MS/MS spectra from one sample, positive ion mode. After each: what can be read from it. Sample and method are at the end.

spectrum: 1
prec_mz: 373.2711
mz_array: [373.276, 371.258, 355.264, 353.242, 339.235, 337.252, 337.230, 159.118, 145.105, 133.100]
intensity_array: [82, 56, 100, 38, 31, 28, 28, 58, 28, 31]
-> The ion is C24H37O3+. A better scan would help confirm this. It comes off at 4.2 min.

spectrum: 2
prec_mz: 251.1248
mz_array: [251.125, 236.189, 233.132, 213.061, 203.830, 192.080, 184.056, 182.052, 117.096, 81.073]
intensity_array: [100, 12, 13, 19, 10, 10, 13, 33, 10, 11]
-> The ion is C12H20NaO4+. Another ion of the same compound would help confirm this. It comes off at 4.1 min.

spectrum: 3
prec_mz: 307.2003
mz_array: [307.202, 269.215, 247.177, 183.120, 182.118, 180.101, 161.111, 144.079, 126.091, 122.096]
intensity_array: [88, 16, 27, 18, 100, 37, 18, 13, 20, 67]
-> Ion formula probably C17H27N2O3+. A better scan would help confirm this. It comes off at 4.0 min.
Annotated peaks: 122.096 = C8H12N+; 126.091 = C7H12NO+; 180.101 = C10H14NO2+; 182.118 = C10H16NO2+; 307.202 = precursor

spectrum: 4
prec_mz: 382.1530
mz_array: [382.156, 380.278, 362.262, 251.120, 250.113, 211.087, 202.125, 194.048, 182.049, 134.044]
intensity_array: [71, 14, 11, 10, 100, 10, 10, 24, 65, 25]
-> Ion C16H24N5O4S+, likely [M+H]+ of C16H23N5O4S; structure open. It comes off at 4.3 min.
Structure candidates for C16H23N5O4S [M+H]+, most likely first: CSc1nc(NCC=C(C)C)c2ncn(C3OC(CO)C(O)C3O)c2n1 (0.44); C=C(C)CCNc1nc(SC)nc2c1ncn2C1OC(CO)C(O)C1O (0.06); CSc1nc2c(NCC=C(C)C)ncnc2n1C1OC(CO)C(O)C1O (0.03); not listed (0.47)
Annotated peaks: 134.044 = C4H8NO4+; 202.125 = C10H20NOS+; 250.113 = C11H16N5S+; 382.156 = precursor

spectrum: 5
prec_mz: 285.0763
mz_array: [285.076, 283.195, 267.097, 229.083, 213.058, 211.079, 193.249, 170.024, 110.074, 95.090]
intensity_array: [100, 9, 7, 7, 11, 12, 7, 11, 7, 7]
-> Ion formula probably C16H13O5+. A better scan would help confirm this. It comes off at 4.1 min.

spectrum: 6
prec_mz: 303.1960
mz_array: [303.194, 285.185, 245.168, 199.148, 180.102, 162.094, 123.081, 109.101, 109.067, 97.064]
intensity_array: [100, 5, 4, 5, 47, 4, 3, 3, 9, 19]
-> Ion C19H27O3+, likely [M+H]+ of C19H26O3; structure open. It comes off at 3.7 min.

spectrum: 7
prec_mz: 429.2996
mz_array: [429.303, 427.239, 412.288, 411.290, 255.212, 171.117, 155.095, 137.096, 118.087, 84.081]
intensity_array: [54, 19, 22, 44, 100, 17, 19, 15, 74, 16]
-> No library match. No confident formula. Mass differences fit H2O to 411.290. Fragments with one fitting formula: 171.117 C13H15+, 118.087 C5H12NO2+, 84.081 C5H10N+. Possible markers: 84.081 (lysine or pipecolate immonium). It comes off at 4.0 min.

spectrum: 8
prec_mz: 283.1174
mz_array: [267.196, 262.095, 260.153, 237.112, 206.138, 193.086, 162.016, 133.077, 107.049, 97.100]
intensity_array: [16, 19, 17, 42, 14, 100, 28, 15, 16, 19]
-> Ion C14H19O6+, likely [M+H]+ of C14H18O6; structure open. Much of the strong signal is not assigned to this ion. It comes off at 3.9 min.

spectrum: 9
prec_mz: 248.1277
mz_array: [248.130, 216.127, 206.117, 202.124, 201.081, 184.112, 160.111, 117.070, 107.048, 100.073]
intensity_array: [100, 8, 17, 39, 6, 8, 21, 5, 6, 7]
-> Ion C14H18NO3+, likely [M+H]+ of C14H17NO3; structure open. It comes off at 3.8 min.
Annotated peaks: 107.048 = C7H7O+; 117.070 = C9H9+; 184.112 = C13H14N+ (loss of CH2O2 + H2O); 202.124 = C13H16NO+ (loss of CH2O2); 206.117 = C12H16NO2+ (loss of C2H2O); 248.130 = precursor

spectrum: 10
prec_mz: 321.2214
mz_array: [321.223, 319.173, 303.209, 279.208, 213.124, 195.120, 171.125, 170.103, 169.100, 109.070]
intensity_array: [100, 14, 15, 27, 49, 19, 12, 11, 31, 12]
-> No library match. No confident formula. It comes off at 4.3 min.

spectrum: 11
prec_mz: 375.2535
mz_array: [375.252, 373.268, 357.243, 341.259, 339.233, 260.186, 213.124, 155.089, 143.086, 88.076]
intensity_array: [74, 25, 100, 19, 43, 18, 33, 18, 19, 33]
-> The ion is C23H35O4+. Much of the strong signal is not assigned to this ion. It comes off at 3.9 min.

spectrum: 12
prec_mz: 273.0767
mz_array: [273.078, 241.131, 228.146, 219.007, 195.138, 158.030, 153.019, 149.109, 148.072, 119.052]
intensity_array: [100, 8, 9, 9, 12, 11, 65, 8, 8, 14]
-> Ion formula probably C15H13O5+. It comes off at 3.9 min.

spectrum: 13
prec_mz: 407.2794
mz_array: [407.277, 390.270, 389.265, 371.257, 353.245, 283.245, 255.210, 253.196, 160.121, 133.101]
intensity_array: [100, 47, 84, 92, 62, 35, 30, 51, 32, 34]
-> Ion C24H39O5+, likely [M+H]+ of C24H38O5; structure open. It comes off at 3.7 min.

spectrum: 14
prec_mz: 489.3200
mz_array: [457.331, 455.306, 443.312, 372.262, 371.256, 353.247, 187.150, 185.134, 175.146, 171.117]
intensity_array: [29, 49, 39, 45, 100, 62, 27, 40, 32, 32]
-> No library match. No confident formula. Mass differences fit CH2O2 to 443.312. It comes off at 4.3 min.

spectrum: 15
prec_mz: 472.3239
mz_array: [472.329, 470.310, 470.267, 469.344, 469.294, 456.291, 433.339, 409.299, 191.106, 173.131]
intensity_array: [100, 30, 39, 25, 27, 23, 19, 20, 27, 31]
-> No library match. No confident formula. It comes off at 4.1 min.

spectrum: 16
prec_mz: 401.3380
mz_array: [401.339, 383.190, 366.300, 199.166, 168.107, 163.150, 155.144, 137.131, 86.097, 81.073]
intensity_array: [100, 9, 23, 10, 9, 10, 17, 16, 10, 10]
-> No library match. No confident formula. Mass differences fit H2O + NH3 to 366.300. Fragments with one fitting formula: 86.097 C5H12N+. Possible markers: 86.097 (leucine or isoleucine immonium). It comes off at 4.3 min.

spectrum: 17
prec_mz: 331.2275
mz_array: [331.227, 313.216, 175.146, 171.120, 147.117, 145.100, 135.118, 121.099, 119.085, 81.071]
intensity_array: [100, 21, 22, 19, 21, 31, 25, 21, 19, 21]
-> The ion is C21H31O3+. It comes off at 4.2 min.

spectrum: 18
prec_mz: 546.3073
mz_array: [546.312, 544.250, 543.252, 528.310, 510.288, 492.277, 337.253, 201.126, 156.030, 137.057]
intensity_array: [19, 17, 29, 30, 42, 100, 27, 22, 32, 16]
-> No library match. No confident formula. Mass differences fit 2 H2O to 510.288, 3 H2O to 492.277. It comes off at 4.1 min.

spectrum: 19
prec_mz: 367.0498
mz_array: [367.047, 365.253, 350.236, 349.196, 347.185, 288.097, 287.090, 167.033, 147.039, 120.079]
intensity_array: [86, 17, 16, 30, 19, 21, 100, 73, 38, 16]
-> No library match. No confident formula. It comes off at 4.1 min.

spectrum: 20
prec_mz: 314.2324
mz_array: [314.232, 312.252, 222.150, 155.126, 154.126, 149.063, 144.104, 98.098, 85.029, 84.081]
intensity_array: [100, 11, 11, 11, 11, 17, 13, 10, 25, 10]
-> Ion formula probably C17H32NO4+. It comes off at 4.0 min.

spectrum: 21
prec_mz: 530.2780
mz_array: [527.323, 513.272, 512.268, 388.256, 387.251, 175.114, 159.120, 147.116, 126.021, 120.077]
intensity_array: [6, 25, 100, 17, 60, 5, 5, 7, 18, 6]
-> Ion formula probably C26H44NO8S+. This spectrum alone may not be enough to confirm it. It comes off at 3.9 min.
Annotated peaks: 126.021 = C2H8NO3S+; 147.116 = C11H15+; 159.120 = C9H19S+; 175.114 = C9H19OS+; 387.251 = C24H35O4+; 512.268 = C26H42NO7S+ (loss of H2O)

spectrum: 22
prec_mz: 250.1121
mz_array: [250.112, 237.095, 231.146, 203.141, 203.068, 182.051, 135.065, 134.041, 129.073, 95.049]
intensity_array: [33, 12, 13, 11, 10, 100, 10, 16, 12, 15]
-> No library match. No confident formula. It comes off at 4.1 min.

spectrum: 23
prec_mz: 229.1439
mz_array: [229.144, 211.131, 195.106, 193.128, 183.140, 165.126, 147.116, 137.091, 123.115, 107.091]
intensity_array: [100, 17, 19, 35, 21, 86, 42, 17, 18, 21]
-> The ion is C12H21O4+. It comes off at 4.1 min.

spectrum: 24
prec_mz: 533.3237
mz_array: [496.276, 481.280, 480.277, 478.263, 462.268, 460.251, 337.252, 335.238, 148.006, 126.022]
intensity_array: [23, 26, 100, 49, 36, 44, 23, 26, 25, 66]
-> [M+NH4]+ of C26H45NO7S; a weak lead is Taurocholic acid, CC(CCC(=O)NCCS(=O)(=O)O)C1CCC2C3C(O)CC4CC(O)CCC4(C)C3CC(O)C12C or something close to it. Likely class: Steroids and steroid derivatives. It comes off at 3.6 min.
Annotated peaks: 126.022 = C2H8NO3S+; 148.006 = C4H6NO3S+; 462.268 = C26H40NO4S+ (loss of H9NO3); 480.277 = C26H42NO5S+ (loss of 2 H2O + NH3)

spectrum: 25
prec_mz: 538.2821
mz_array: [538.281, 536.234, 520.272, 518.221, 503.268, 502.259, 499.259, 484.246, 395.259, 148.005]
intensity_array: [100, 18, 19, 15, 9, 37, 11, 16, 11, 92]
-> [M+Na]+ of C26H45NO7S; probably Taurocholic acid, CC(CCC(=O)NCCS(=O)(=O)O)C1CCC2C3C(O)CC4CC(O)CCC4(C)C3CC(O)C12C or a near isomer. Likely class: Steroids and steroid derivatives. It comes off at 3.6 min.
Annotated peaks: 148.005 = C2H7NNaO3S+; 520.272 = C26H43NNaO6S+ (loss of H2O); 538.281 = precursor

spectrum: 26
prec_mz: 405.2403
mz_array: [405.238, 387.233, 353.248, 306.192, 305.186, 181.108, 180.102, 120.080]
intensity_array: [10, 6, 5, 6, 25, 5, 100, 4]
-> Ion formula probably C22H33N2O5+. It comes off at 4.1 min.
Annotated peaks: 120.080 = C8H10N+; 180.102 = C10H14NO2+; 305.186 = C17H25N2O3+; 405.238 = precursor

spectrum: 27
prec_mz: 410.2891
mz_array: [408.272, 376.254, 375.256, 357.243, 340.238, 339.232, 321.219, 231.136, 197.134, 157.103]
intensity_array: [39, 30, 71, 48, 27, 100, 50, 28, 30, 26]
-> Ion formula probably C23H40NO5+. It comes off at 4.3 min.

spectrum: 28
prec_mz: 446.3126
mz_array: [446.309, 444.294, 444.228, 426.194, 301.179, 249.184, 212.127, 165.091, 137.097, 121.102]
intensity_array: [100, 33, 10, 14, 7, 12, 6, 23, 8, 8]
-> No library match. No confident formula. Fragments with one fitting formula: 137.097 C9H13O+, 121.102 C9H13+. It comes off at 3.8 min.

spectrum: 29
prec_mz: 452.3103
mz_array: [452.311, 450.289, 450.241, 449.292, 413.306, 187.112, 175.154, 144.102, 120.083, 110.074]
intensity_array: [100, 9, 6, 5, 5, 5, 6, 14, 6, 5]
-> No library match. No confident formula. It comes off at 4.0 min.

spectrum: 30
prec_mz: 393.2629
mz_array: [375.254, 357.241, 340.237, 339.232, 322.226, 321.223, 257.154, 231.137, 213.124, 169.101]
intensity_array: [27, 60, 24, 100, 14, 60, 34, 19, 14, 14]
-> [M+H]+ of C23H36O5; a weak lead is CC(CC(=O)O)C1CCC2C3C(=O)CC4CC(O)CCC4(C)C3CC(O)C12C or something close to it. Likely class: Steroids and steroid derivatives. It comes off at 4.3 min.
Structure candidates for C23H36O5 [M+H]+, most likely first: CC(CC(=O)O)C1CCC2C3C(=O)CC4CC(O)CCC4(C)C3CC(O)C12C (0.40); 20,22-dihydrodigoxigenin, CC12CCC(O)CC1CCC1C2CC(O)C2(C)C(C3COC(=O)C3)CCC12O (0.06); not listed (0.54)
Annotated peaks: 169.101 = C13H13+; 231.137 = C15H19O2+; 321.223 = C23H29O+ (loss of H8O4); 339.232 = C23H31O2+ (loss of 3 H2O); 357.241 = C23H33O3+ (loss of 2 H2O); 375.254 = C23H35O4+ (loss of H2O)

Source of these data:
Organism or sample type: Mus musculus
MS platform: Bruker impact HD (Q-TOF)
Sample metadata: material: cecum; time: embryonic day 17.5
Data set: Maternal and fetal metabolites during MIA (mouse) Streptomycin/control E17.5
